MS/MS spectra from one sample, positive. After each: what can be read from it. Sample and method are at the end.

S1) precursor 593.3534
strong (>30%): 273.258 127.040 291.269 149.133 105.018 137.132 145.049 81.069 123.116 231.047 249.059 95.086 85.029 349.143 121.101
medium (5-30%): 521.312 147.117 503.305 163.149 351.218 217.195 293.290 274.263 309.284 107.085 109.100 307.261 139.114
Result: C29H53O12+; most likely C29H52O12 as [M+H]+. No structure assigned. Retention 4.1 min.
Assigned peaks: 521.312 C29H45O8+ loss of H8O4; 503.305 C22H47O12+ loss of C7H6; 291.269 C20H35O+; 273.258 C20H33+; 217.195 C16H25+; 163.149 C12H19+; 149.133 C11H17+; 147.117 C11H15+; 145.049 C6H9O4+; 137.132 C10H17+; 127.040 C6H7O3+; 123.116 C9H15+; 121.101 C9H13+; 109.100 C8H13+; 107.085 C8H11+; 105.018 C3H5O4+; 95.086 C7H11+; 81.069 C6H9+

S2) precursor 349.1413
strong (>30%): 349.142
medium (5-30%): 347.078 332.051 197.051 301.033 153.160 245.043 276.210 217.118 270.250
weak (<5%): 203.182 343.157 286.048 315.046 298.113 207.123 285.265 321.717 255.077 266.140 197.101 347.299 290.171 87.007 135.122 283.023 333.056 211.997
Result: By mass alone: 87.007 C3H3O3+. Retention 4.1 min.

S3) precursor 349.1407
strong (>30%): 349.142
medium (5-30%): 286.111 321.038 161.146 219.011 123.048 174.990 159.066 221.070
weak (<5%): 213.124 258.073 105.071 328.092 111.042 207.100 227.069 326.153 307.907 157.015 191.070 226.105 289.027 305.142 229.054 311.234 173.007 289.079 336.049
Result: Composition C20H22NaO4+; not identified further. This ion alone may not settle the call. Retention 4.1 min.

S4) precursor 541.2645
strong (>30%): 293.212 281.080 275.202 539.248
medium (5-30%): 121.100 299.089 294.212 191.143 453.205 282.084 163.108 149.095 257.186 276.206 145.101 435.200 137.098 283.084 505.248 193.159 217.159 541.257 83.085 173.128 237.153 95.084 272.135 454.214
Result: Ion formula probably C27H41O11+. Retention 4.0 min.

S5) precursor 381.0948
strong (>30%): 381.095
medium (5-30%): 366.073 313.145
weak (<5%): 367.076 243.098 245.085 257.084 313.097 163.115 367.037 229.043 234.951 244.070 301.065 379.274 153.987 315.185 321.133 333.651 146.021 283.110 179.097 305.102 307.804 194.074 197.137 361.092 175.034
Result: Ion formula probably C19H18NaO7+. Retention 4.1 min.

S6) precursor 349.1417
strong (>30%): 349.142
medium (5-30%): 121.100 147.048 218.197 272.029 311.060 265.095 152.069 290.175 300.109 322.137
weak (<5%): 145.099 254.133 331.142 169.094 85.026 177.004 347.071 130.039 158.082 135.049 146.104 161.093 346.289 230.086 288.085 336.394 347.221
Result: Composition C20H22NaO4+; not identified further. This ion alone may not settle the call. Retention 4.0 min.

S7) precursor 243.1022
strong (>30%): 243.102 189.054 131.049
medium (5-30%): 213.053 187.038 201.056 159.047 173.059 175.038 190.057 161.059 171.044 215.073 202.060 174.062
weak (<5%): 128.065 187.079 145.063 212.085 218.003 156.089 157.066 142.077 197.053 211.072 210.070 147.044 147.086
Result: C15H15O3+; most likely C15H14O3 as [M+H]+. No structure assigned. This scan alone may not settle the call. Retention 4.1 min.
Assigned peaks: 243.102 C15H15O3+ (precursor); 189.054 C11H9O3+ loss of C4H6; 175.038 C10H7O3+ loss of C5H8; 173.059 C11H9O2+ loss of C4H6O; 171.044 C11H7O2+ loss of C4H8O; 161.059 C10H9O2+ loss of C5H6O; 147.044 C9H7O2+ loss of C6H8O; 131.049 C9H7O+
Possible structures (probability): Auraptenol, C=C(C)C(O)Cc1c(OC)ccc2ccc(=O)oc12 as [M+H-H2O]+ (17%); Meranzin, COc1ccc2ccc(=O)oc2c1CC(O)C(C)(C)O as [M+H-2H2O]+ (11%); 7-prop-2-enoxy-8-prop-2-enylchromen-2-one, C=CCOc1ccc2ccc(=O)oc2c1CC=C as [M+H]+ (4%); something else (68%)

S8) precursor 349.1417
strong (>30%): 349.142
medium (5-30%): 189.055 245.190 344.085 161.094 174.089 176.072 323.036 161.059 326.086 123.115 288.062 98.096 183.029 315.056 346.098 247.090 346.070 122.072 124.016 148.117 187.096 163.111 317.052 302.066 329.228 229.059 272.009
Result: Composition C20H22NaO4+; not identified further. This ion alone may not settle the call. Retention 4.0 min.

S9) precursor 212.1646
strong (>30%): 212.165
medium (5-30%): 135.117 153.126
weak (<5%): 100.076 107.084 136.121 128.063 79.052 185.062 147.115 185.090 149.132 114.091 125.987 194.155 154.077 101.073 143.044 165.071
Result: Composition C12H22NO2+; not identified further. This scan alone may not settle the call. Retention 3.9 min.
Assigned peaks: 212.165 C12H22NO2+ (precursor); 149.132 C11H17+ loss of CH5NO2; 135.117 C10H15+ loss of C2H7NO2; 100.076 C5H10NO+

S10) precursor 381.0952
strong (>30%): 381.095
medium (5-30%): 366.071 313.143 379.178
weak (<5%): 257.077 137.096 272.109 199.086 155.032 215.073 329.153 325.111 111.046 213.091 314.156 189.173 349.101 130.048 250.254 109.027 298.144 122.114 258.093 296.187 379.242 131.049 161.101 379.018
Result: Ion formula probably C19H18NaO7+. Retention 4.0 min.

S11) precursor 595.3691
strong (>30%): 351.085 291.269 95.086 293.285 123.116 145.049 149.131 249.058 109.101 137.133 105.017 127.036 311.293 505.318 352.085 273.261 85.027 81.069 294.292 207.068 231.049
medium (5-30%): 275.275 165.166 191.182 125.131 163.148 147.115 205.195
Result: Composition C29H55O12+; not identified further. This scan alone may not settle the call. Retention 4.1 min.

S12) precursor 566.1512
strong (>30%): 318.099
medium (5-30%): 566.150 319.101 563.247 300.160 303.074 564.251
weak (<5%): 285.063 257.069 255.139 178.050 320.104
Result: Ion formula probably C25H28NO14+. This scan alone may not settle the call. Retention 4.0 min.

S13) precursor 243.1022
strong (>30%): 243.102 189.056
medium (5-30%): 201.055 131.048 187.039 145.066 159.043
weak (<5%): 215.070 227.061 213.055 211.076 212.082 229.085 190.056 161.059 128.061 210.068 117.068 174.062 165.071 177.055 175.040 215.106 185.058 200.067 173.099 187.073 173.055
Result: Composition C15H15O3+; not identified further. This scan alone may not settle the call. Retention 4.2 min.

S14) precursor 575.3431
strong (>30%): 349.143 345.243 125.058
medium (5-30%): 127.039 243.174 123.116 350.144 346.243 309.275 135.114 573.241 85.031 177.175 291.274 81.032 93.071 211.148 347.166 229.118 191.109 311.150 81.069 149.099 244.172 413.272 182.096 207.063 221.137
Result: Ion formula probably C29H51O11+. This scan alone may not settle the call. Much of the strong signal is not assigned to this ion. Retention 4.1 min.

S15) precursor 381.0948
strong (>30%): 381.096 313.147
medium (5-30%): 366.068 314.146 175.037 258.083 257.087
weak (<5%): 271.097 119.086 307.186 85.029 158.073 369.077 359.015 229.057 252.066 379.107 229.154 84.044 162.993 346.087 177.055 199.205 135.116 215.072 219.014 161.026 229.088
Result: Ion formula probably C19H18NaO7+. Retention 4.1 min.

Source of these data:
Source: Citrus sinensis
Mass spectrometer: maXis 4G
Preparation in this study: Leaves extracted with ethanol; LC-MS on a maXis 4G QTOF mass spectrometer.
Extract: ethanol
Method: maXis 4G LC-MS
Material: leaf
Data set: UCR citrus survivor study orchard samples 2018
